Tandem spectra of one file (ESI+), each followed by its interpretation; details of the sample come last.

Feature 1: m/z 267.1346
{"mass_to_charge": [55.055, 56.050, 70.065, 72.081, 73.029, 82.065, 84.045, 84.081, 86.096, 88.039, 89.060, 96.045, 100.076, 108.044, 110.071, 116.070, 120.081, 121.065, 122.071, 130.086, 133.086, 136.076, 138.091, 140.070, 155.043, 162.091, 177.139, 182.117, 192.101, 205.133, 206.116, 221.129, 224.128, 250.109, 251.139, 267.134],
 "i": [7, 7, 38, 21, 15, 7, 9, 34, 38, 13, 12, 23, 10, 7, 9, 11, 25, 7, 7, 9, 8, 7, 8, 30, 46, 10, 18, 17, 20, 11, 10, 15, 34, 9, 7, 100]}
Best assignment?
Ion formula probably C13H19N2O4+. (p = 0.53). Elutes at 0.7 min.
Assigned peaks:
- 55.055 C4H7+
- 56.050 C3H6N+
- 70.065 C4H8N+
- 72.081 C4H10N+
- 73.029 C3H5O2+
- 82.065 C5H8N+
- 84.045 C4H6NO+
- 84.081 C5H10N+
- 86.096 C5H12N+
- 88.039 C3H6NO2+
- 89.060 C4H9O2+
- 96.045 C5H6NO+
- 100.076 C5H10NO+
- 108.044 C6H6NO+
- 116.070 C5H10NO2+
- 120.081 C8H10N+
- 121.065 C8H9O+
- 130.086 C6H12NO2+
- 133.086 C6H13O3+
- 136.076 C8H10NO+
- 138.091 C8H12NO+
- 140.070 C7H10NO2+
- 162.091 C10H12NO+
- 177.139 C11H17N2+ (C2H2O4 lost)
- 182.117 C10H16NO2+ (C3H3NO2 lost)
- 192.101 C11H14NO2+ (C2H5NO2 lost)
- 205.133 C12H17N2O+ (CH2O3 lost)
- 221.129 C12H17N2O2+ (CH2O2 lost)
- 224.128 C12H18NO3+ (HNCO lost)
- 267.134 C13H19N2O4+ (precursor)

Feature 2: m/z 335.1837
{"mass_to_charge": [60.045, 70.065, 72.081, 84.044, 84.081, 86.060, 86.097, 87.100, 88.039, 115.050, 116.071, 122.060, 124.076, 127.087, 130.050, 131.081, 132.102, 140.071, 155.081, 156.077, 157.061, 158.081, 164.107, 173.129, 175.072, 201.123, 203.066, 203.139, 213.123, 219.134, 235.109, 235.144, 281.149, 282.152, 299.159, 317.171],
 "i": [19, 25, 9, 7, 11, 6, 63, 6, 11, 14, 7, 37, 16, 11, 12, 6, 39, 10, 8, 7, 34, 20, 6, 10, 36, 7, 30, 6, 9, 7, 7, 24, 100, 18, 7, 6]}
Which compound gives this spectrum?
Ion formula probably C14H27N2O7+. (p = 0.72). Elutes at 0.8 min.
Assigned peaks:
- 60.045 C2H6NO+
- 70.065 C4H8N+
- 72.081 C4H10N+
- 84.044 C4H6NO+
- 84.081 C5H10N+
- 86.060 C4H8NO+
- 86.097 C5H12N+
- 88.039 C3H6NO2+
- 115.050 C4H7N2O2+
- 116.071 C5H10NO2+
- 122.060 C7H8NO+
- 124.076 C7H10NO+
- 127.087 C6H11N2O+
- 130.050 C5H8NO3+
- 131.081 C5H11N2O2+
- 132.102 C6H14NO2+
- 140.071 C7H10NO2+
- 155.081 C7H11N2O2+
- 157.061 C6H9N2O3+
- 158.081 C7H12NO3+
- 164.107 C10H14NO+
- 173.129 C8H17N2O2+
- 175.072 C6H11N2O4+
- 201.123 C9H17N2O3+
- 203.066 C7H11N2O5+
- 203.139 C9H19N2O3+
- 213.123 C10H17N2O3+
- 219.134 C9H19N2O4+
- 235.109 C12H15N2O3+
- 235.144 C13H19N2O2+
- 281.149 C14H21N2O4+ (3 H2O lost)
- 299.159 C14H23N2O5+ (2 H2O lost)
- 317.171 C14H25N2O6+ (H2O lost)

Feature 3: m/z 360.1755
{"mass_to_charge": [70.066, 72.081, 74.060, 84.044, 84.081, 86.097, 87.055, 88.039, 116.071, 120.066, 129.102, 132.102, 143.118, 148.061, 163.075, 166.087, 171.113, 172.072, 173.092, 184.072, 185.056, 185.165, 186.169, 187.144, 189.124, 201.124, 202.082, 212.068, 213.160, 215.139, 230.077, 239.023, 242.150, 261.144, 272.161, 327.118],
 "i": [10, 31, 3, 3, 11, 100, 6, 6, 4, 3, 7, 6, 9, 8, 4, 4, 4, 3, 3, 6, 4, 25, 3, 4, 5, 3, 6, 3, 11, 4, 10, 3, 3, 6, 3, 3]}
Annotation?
Ion formula probably C15H26N3O7+. (p = 0.50). Elutes at 0.8 min.
Assigned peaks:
- 70.066 C4H8N+
- 72.081 C4H10N+
- 84.081 C5H10N+
- 86.097 C5H12N+
- 87.055 C3H7N2O+
- 88.039 C3H6NO2+
- 116.071 C5H10NO2+
- 129.102 C6H13N2O+
- 132.102 C6H14NO2+
- 143.118 C7H15N2O+
- 148.061 C5H10NO4+
- 171.113 C8H15N2O2+
- 184.072 C7H10N3O3+
- 185.056 C7H9N2O4+
- 185.165 C10H21N2O+
- 187.144 C9H19N2O2+
- 189.124 C8H17N2O3+
- 202.082 C7H12N3O4+
- 213.160 C11H21N2O2+
- 230.077 C8H12N3O5+
- 261.144 C11H21N2O5+ (C4H5NO2 lost)

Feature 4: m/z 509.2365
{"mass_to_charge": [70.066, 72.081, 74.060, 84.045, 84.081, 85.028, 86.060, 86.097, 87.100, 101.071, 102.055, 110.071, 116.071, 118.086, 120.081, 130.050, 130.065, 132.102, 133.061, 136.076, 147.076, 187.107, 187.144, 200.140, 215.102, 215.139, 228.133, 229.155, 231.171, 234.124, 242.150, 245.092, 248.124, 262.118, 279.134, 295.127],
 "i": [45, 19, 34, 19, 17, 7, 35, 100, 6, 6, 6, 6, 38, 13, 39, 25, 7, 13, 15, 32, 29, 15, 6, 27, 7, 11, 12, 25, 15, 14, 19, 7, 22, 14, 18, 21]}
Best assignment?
Small ions: 147.076 C5H11N2O3+, 130.065 C9H8N+, 130.050 C5H8NO3+, 120.081 C8H10N+, 118.086 C5H12NO2+, 116.071 C5H10NO2+, 102.055 C4H8NO2+, 101.071 C4H9N2O+, 86.097 C5H12N+, 86.060 C4H8NO+, 85.028 C4H5O2+, 84.081 C5H10N+, 84.045 C4H6NO+, 74.060 C3H8NO+, 72.081 C4H10N+, 70.066 C4H8N+. Commonly read as 120.081 (phenylalanine immonium), 86.097 (leucine or isoleucine immonium), 84.081 (lysine or pipecolate immonium), though other structures fit. Elutes at 0.8 min.

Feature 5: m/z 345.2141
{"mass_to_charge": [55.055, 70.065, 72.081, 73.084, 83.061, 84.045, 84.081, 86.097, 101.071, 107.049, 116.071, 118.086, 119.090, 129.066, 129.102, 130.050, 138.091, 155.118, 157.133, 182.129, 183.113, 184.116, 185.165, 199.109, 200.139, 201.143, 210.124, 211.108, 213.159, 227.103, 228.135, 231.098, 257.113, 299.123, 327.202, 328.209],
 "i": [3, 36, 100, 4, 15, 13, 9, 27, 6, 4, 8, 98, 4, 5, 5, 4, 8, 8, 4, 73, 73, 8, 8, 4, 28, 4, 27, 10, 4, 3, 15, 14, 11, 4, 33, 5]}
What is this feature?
[M+H]+ of C15H28N4O5; a weak lead is Gln-Val-Val, CC(C)C(NC(=O)C(NC(=O)C(N)CCC(N)=O)C(C)C)C(=O)O or something close to it. (p = 0.51). Elutes at 0.8 min.
Assigned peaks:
- 70.065 C4H8N+
- 72.081 C4H10N+
- 83.061 C4H7N2+
- 84.045 C4H6NO+
- 84.081 C5H10N+
- 86.097 C5H12N+
- 101.071 C4H9N2O+
- 116.071 C5H10NO2+
- 118.086 C5H12NO2+
- 129.066 C5H9N2O2+
- 129.102 C6H13N2O+
- 138.091 C8H12NO+
- 155.118 C8H15N2O+
- 157.133 C8H17N2O+
- 182.129 C9H16N3O+
- 183.113 C9H15N2O2+
- 185.165 C10H21N2O+
- 200.139 C9H18N3O2+
- 210.124 C10H16N3O2+
- 211.108 C10H15N2O3+
- 228.135 C10H18N3O3+
- 231.098 C9H15N2O5+
- 257.113 C11H17N2O5+ (C4H12N2 lost)
- 327.202 C15H27N4O4+ (H2O lost)
Possible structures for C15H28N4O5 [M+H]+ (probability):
- Gln-Val-Val, CC(C)C(NC(=O)C(NC(=O)C(N)CCC(N)=O)C(C)C)C(=O)O 39%
- not listed 61%

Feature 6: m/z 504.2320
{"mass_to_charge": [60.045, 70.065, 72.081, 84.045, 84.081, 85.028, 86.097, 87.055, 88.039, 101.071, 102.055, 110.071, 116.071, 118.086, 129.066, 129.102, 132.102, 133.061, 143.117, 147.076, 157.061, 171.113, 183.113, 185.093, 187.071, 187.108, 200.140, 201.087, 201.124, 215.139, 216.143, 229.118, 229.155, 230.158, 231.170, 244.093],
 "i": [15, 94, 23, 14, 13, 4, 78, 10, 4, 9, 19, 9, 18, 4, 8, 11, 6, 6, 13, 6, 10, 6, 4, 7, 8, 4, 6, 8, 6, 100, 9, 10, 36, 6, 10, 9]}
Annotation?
Ion formula probably C20H34N5O10+. This scan alone may not settle the call. (p = 0.63). Elutes at 0.8 min.
Assigned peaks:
- 60.045 C2H6NO+
- 70.065 C4H8N+
- 72.081 C4H10N+
- 84.045 C4H6NO+
- 84.081 C5H10N+
- 85.028 C4H5O2+
- 86.097 C5H12N+
- 87.055 C3H7N2O+
- 101.071 C4H9N2O+
- 102.055 C4H8NO2+
- 110.071 C5H8N3+
- 116.071 C5H10NO2+
- 129.066 C5H9N2O2+
- 129.102 C6H13N2O+
- 132.102 C6H14NO2+
- 133.061 C4H9N2O3+
- 143.117 C7H15N2O+
- 147.076 C5H11N2O3+
- 157.061 C6H9N2O3+
- 171.113 C8H15N2O2+
- 185.093 C8H13N2O3+
- 187.071 C7H11N2O4+
- 187.108 C8H15N2O3+
- 201.087 C8H13N2O4+
- 201.124 C9H17N2O3+
- 215.139 C10H19N2O3+
- 229.118 C10H17N2O4+
- 229.155 C11H21N2O3+
- 231.170 C11H23N2O3+
- 244.093 C9H14N3O5+

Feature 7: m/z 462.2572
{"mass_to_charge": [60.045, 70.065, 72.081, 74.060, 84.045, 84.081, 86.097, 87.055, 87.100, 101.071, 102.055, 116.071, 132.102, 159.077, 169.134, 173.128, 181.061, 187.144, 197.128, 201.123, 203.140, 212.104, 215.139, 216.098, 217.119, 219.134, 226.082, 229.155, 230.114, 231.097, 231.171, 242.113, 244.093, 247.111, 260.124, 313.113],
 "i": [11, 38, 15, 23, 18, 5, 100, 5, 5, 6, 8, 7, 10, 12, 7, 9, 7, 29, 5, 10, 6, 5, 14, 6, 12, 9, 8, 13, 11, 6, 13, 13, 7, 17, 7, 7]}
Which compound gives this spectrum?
Ion formula probably C22H37N3NaO6+. Another ion of the same compound would help confirm this. (p = 0.70). Elutes at 0.8 min.
Assigned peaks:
- 60.045 C2H6NO+
- 70.065 C4H8N+
- 72.081 C4H10N+
- 74.060 C3H8NO+
- 84.045 C4H6NO+
- 84.081 C5H10N+
- 86.097 C5H12N+
- 87.055 C3H7N2O+
- 101.071 C4H9N2O+
- 102.055 C4H8NO2+
- 116.071 C5H10NO2+
- 132.102 C6H14NO2+
- 159.077 C6H11N2O3+
- 169.134 C9H17N2O+
- 173.128 C8H17N2O2+
- 181.061 C8H9N2O3+
- 187.144 C9H19N2O2+
- 197.128 C10H17N2O2+
- 201.123 C9H17N2O3+
- 215.139 C10H19N2O3+
- 216.098 C8H14N3O4+
- 219.134 C9H19N2O4+
- 226.082 C9H12N3O4+
- 229.155 C11H21N2O3+
- 231.097 C9H15N2O5+
- 242.113 C10H16N3O4+
- 244.093 C9H14N3O5+
- 260.124 C10H18N3O5+

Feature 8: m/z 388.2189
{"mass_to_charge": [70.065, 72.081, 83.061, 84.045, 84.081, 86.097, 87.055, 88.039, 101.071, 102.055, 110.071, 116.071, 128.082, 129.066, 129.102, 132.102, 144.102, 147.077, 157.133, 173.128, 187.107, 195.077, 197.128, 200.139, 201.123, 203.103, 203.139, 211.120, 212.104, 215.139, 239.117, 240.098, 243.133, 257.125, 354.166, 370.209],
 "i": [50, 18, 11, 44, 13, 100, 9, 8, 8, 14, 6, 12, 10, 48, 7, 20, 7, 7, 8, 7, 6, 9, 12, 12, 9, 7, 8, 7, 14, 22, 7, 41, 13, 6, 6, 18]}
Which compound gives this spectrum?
[M+H]+ of C16H29N5O6; a weak lead is Gln-Gln-Leu, CC(C)CC(NC(=O)C(CCC(N)=O)NC(=O)C(N)CCC(N)=O)C(=O)O or something close to it. Class: Polypeptides. (p = 0.51). Elutes at 0.8 min.
Assigned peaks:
- 70.065 C4H8N+
- 72.081 C4H10N+
- 83.061 C4H7N2+
- 84.045 C4H6NO+
- 84.081 C5H10N+
- 86.097 C5H12N+
- 87.055 C3H7N2O+
- 88.039 C3H6NO2+
- 101.071 C4H9N2O+
- 102.055 C4H8NO2+
- 110.071 C5H8N3+
- 116.071 C5H10NO2+
- 128.082 C5H10N3O+
- 129.066 C5H9N2O2+
- 129.102 C6H13N2O+
- 132.102 C6H14NO2+
- 144.102 C7H14NO2+
- 147.077 C5H11N2O3+
- 157.133 C8H17N2O+
- 173.128 C8H17N2O2+
- 187.107 C8H15N2O3+
- 195.077 C9H11N2O3+
- 197.128 C10H17N2O2+
- 200.139 C9H18N3O2+
- 201.123 C9H17N2O3+
- 203.103 C8H15N2O4+
- 203.139 C9H19N2O3+
- 212.104 C9H14N3O3+
- 215.139 C10H19N2O3+
- 240.098 C10H14N3O4+
- 243.133 C11H19N2O4+
- 257.125 C10H17N4O4+
- 370.209 C16H28N5O5+ (H2O lost)
Possible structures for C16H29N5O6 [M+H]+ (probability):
- Gln-Gln-Leu, CC(C)CC(NC(=O)C(CCC(N)=O)NC(=O)C(N)CCC(N)=O)C(=O)O 43%
- Gln-Gln-Ile, CCC(C)C(NC(=O)C(CCC(N)=O)NC(=O)C(N)CCC(N)=O)C(=O)O 10%
- not listed 47%

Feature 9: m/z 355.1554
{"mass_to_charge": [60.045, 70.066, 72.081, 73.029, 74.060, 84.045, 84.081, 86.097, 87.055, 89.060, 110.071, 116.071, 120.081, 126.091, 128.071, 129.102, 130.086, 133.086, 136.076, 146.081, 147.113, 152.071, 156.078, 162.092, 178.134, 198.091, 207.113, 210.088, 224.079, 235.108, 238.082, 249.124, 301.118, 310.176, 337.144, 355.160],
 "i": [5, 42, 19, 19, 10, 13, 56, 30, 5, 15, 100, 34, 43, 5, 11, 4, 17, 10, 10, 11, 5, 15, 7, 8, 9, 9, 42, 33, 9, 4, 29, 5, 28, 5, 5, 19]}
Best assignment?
Small ions: 152.071 C8H10NO2+, 146.081 C6H12NO3+, 136.076 C8H10NO+, 128.071 C6H10NO2+, 120.081 C8H10N+, 116.071 C5H10NO2+, 89.060 C4H9O2+, 86.097 C5H12N+, 84.081 C5H10N+, 84.045 C4H6NO+, 74.060 C3H8NO+, 73.029 C3H5O2+, 72.081 C4H10N+, 70.066 C4H8N+. Commonly read as 120.081 (phenylalanine immonium), 86.097 (leucine or isoleucine immonium), 84.081 (lysine or pipecolate immonium), though other structures fit. Elutes at 0.8 min.

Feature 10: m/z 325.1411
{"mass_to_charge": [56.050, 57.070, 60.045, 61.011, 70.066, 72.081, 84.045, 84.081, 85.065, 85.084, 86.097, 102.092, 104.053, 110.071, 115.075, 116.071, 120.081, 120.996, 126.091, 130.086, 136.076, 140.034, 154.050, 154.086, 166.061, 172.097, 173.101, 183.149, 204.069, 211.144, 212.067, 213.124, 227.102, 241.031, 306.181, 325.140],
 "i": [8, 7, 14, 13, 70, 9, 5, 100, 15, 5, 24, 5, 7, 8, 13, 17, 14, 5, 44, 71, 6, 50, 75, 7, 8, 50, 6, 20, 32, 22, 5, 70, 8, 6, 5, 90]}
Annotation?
Small ions: 140.034 C6H6NO3+, 120.081 C8H10N+, 116.071 C5H10NO2+, 86.097 C5H12N+, 85.065 C5H9O+, 84.081 C5H10N+, 84.045 C4H6NO+, 72.081 C4H10N+, 70.066 C4H8N+, 60.045 C2H6NO+, 57.070 C4H9+, 56.050 C3H6N+. Commonly read as 86.097 (leucine or isoleucine immonium), 84.081 (lysine or pipecolate immonium), 70.066 (proline immonium), though other structures fit. Elutes at 0.9 min.

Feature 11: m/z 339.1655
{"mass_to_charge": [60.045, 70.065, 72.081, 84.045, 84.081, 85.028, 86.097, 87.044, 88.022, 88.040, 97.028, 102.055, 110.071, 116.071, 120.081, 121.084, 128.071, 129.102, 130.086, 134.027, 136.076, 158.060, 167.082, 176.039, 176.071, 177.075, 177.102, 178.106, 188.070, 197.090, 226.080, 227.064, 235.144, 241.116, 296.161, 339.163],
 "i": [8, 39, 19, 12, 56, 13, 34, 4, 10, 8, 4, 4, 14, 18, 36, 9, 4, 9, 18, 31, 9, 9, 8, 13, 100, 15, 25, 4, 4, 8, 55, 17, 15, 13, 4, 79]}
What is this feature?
Ion formula probably C13H24N4NaO5+. This scan alone may not settle the call. (p = 0.70). Elutes at 0.9 min.
Assigned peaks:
- 60.045 C2H6NO+
- 70.065 C4H8N+
- 72.081 C4H10N+
- 84.045 C4H6NO+
- 84.081 C5H10N+
- 85.028 C4H5O2+
- 86.097 C5H12N+
- 88.040 C3H6NO2+
- 102.055 C4H8NO2+
- 110.071 C5H8N3+
- 116.071 C5H10NO2+
- 120.081 C8H10N+
- 129.102 C6H13N2O+
- 130.086 C6H12NO2+
- 136.076 C8H10NO+
- 158.060 C10H8NO+
- 167.082 C8H11N2O2+
- 176.071 C10H10NO2+
- 177.102 C10H13N2O+
- 197.090 C7H14N2NaO3+
- 226.080 C7H13N3NaO4+
- 227.064 C7H12N2NaO5+
- 241.116 C9H18N2NaO4+ (C4H6N2O lost)
- 339.163 C13H24N4NaO5+ (precursor)

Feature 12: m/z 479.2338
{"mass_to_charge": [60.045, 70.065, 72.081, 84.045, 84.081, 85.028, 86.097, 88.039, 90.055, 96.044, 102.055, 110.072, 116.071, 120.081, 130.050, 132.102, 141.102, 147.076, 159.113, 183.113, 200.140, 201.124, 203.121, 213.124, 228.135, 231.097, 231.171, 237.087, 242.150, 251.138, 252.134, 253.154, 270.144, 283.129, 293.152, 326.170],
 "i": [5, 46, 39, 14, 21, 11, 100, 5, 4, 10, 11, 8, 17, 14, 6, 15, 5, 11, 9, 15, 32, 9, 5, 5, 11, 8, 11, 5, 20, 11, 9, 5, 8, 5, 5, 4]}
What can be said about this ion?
Ranked ion formulas (unconfirmed): C19H35N4O10+ (score 0.08, explains 100%). Small ions: 159.113 C7H15N2O2+, 147.076 C5H11N2O3+, 130.050 C5H8NO3+, 120.081 C8H10N+, 116.071 C5H10NO2+, 102.055 C4H8NO2+, 88.039 C3H6NO2+, 86.097 C5H12N+, 85.028 C4H5O2+, 84.081 C5H10N+, 84.045 C4H6NO+, 72.081 C4H10N+, 70.065 C4H8N+. Commonly read as 86.097 (leucine or isoleucine immonium), 84.081 (lysine or pipecolate immonium), 70.065 (proline immonium), though other structures fit. Elutes at 0.9 min.

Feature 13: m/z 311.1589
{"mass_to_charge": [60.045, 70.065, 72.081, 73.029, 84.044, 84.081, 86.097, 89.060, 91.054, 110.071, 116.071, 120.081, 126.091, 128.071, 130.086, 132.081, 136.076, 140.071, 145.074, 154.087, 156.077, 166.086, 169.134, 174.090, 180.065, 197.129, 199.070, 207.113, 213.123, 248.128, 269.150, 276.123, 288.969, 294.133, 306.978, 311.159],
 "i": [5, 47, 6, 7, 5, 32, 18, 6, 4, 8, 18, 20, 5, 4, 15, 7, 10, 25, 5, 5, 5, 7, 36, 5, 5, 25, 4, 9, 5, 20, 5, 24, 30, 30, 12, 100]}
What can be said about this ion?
Ion formula probably C15H23N2O5+. (p = 0.74). Elutes at 0.9 min.
Assigned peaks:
- 60.045 C2H6NO+
- 70.065 C4H8N+
- 72.081 C4H10N+
- 73.029 C3H5O2+
- 84.044 C4H6NO+
- 84.081 C5H10N+
- 86.097 C5H12N+
- 89.060 C4H9O2+
- 91.054 C7H7+
- 116.071 C5H10NO2+
- 120.081 C8H10N+
- 126.091 C7H12NO+
- 128.071 C6H10NO2+
- 130.086 C6H12NO2+
- 132.081 C9H10N+
- 136.076 C8H10NO+
- 140.071 C7H10NO2+
- 154.087 C8H12NO2+
- 166.086 C9H12NO2+
- 169.134 C9H17N2O+
- 180.065 C9H10NO3+
- 197.129 C10H17N2O2+
- 207.113 C11H15N2O2+
- 213.123 C10H17N2O3+ (C5H6O2 lost)
- 248.128 C14H18NO3+ (CH5NO2 lost)
- 269.150 C13H21N2O4+ (C2H2O lost)
- 276.123 C15H18NO4+ (H2O + NH3 lost)
- 294.133 C15H20NO5+ (NH3 lost)
- 311.159 C15H23N2O5+ (precursor)

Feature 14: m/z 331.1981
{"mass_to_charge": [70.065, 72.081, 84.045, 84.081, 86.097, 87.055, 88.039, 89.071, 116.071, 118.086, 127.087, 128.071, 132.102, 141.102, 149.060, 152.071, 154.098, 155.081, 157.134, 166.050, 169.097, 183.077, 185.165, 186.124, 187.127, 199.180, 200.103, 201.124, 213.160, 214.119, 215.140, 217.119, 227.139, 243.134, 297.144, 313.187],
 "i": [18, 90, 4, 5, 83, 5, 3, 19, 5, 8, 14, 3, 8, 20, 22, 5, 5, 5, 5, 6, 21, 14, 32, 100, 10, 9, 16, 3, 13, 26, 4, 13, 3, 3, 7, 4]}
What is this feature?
[M+H]+ of C14H26N4O5; a weak lead is Asn-Val-Val, CC(C)C(NC(=O)C(NC(=O)C(N)CC(N)=O)C(C)C)C(=O)O or something close to it. Class: Polypeptides. (p = 0.52). Elutes at 0.9 min.
Assigned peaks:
- 70.065 C4H8N+
- 72.081 C4H10N+
- 84.045 C4H6NO+
- 84.081 C5H10N+
- 86.097 C5H12N+
- 87.055 C3H7N2O+
- 89.071 C3H9N2O+
- 116.071 C5H10NO2+
- 118.086 C5H12NO2+
- 127.087 C6H11N2O+
- 132.102 C6H14NO2+
- 141.102 C7H13N2O+
- 149.060 C9H9O2+
- 152.071 C8H10NO2+
- 154.098 C7H12N3O+
- 155.081 C7H11N2O2+
- 157.134 C8H17N2O+
- 166.050 C8H8NO3+
- 169.097 C8H13N2O2+
- 183.077 C8H11N2O3+
- 185.165 C10H21N2O+
- 186.124 C8H16N3O2+
- 199.180 C11H23N2O+
- 200.103 C8H14N3O3+
- 213.160 C11H21N2O2+
- 214.119 C9H16N3O3+
- 217.119 C9H17N2O4+
- 313.187 C14H25N4O4+ (H2O lost)
Possible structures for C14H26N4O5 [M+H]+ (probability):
- Asn-Val-Val, CC(C)C(NC(=O)C(NC(=O)C(N)CC(N)=O)C(C)C)C(=O)O 37%
- not listed 63%

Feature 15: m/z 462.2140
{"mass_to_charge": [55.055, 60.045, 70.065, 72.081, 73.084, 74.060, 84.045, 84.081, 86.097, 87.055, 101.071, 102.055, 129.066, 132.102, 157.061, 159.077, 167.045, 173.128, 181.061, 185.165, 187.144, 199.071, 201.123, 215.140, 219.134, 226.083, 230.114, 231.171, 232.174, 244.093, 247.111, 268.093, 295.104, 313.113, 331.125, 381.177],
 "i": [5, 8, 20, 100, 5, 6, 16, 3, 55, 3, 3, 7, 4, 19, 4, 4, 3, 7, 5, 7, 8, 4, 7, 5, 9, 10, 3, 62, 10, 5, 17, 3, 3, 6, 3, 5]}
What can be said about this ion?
Small ions: 102.055 C4H8NO2+, 86.097 C5H12N+, 84.045 C4H6NO+, 74.060 C3H8NO+, 72.081 C4H10N+, 70.065 C4H8N+, 60.045 C2H6NO+. Commonly read as 86.097 (leucine or isoleucine immonium), 84.045 (glutamate or glutamine fragment), 70.065 (proline immonium), though other structures fit. Elutes at 0.9 min.

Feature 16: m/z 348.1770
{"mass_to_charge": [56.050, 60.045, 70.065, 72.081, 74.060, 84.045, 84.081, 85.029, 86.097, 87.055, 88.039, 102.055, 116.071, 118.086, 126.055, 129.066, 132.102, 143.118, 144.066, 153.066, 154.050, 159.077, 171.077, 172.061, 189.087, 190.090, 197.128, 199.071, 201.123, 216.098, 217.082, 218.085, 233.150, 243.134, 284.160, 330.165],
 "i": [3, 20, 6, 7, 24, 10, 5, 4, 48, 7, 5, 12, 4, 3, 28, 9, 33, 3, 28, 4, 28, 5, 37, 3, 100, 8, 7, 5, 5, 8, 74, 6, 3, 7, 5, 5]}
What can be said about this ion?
Ion C14H26N3O7+, likely [M+H]+ of C14H25N3O7; structure open. This scan alone may not settle the call. (p = 0.87). Elutes at 0.9 min.
Assigned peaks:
- 60.045 C2H6NO+
- 70.065 C4H8N+
- 72.081 C4H10N+
- 74.060 C3H8NO+
- 84.045 C4H6NO+
- 84.081 C5H10N+
- 86.097 C5H12N+
- 87.055 C3H7N2O+
- 88.039 C3H6NO2+
- 102.055 C4H8NO2+
- 116.071 C5H10NO2+
- 126.055 C6H8NO2+
- 129.066 C5H9N2O2+
- 132.102 C6H14NO2+
- 144.066 C6H10NO3+
- 153.066 C7H9N2O2+
- 154.050 C7H8NO3+
- 159.077 C6H11N2O3+
- 171.077 C7H11N2O3+
- 189.087 C7H13N2O4+
- 197.128 C10H17N2O2+
- 199.071 C8H11N2O4+
- 201.123 C9H17N2O3+
- 216.098 C8H14N3O4+
- 217.082 C8H13N2O5+
- 243.134 C11H19N2O4+
- 284.160 C13H22N3O4+ (CH2O2 + H2O lost)
- 330.165 C14H24N3O6+ (H2O lost)
Possible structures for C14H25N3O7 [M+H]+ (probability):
- Asp-Thr-Leu, CC(C)CC(NC(=O)C(NC(=O)C(N)CC(=O)O)C(C)O)C(=O)O 8%
- Asp-Thr-Ile, CCC(C)C(NC(=O)C(NC(=O)C(N)CC(=O)O)C(C)O)C(=O)O 7%
- not listed 85%

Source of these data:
Sample origin: Mus musculus
Mass spectrometer: QExactive
Material: feces
Strain: DBA/2J
Time: 1 week
Title: Mouse Paroxetine administration
Tags: fecal metabolome, paroxetine, mouse
